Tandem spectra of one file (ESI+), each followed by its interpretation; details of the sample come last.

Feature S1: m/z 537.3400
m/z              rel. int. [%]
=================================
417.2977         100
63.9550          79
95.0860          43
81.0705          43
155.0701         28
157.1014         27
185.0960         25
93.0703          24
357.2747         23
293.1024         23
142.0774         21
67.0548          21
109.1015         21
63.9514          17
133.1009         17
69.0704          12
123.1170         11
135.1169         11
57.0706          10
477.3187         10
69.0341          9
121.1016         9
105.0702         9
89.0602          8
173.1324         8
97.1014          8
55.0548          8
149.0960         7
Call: Fragments with one fitting formula: 173.1324 C13H17+, 157.1014 C12H13+, 155.0701 C8H11O3+, 149.0960 C10H13O+, 135.1169 C10H15+, 133.1009 C10H13+, 123.1170 C9H15+, 121.1016 C9H13+, 109.1015 C8H13+, 105.0702 C8H9+, 97.1014 C7H13+, 95.0860 C7H11+, 93.0703 C7H9+, 89.0602 C4H9O2+, 81.0705 C6H9+, 69.0704 C5H9+, 69.0341 C4H5O+, 67.0548 C5H7+, 55.0548 C4H7+. Observed at 439 s.

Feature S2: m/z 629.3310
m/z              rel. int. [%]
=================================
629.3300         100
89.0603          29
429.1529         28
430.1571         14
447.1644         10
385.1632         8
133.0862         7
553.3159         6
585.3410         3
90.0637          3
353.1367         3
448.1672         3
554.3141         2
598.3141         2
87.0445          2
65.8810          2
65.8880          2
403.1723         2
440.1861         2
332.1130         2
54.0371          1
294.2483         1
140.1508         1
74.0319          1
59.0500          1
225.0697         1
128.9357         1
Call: Fragments with one fitting formula: 133.0862 C6H13O3+, 89.0603 C4H9O2+, 87.0445 C4H7O2+. Commonly read as 133.0862 (polyethylene glycol unit), 89.0603 (polyethylene glycol unit), though other structures fit. Observed at 441 s.

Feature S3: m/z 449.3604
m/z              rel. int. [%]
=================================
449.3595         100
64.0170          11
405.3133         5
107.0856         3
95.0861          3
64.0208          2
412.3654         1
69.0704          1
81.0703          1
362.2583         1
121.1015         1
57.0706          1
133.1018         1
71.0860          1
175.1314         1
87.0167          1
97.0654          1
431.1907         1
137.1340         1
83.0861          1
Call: Fragments with one fitting formula: 133.1018 C10H13+, 121.1015 C9H13+, 107.0856 C8H11+, 97.0654 C6H9O+, 95.0861 C7H11+, 83.0861 C6H11+, 81.0703 C6H9+, 71.0860 C5H11+, 69.0704 C5H9+. Observed at 441 s.

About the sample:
Organism or sample type: Euphorbiaceae
Instrument: Q-Exactive Plus
Preparation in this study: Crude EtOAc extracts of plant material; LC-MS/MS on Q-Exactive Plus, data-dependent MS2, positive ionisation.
Method: Q-Exactive Plus, ddMS2, positive mode
Material: plant crude extract
Setting: New Caledonia
Extract: ethyl acetate
Study: New Caledonian Euphorbiaceae part2
Repository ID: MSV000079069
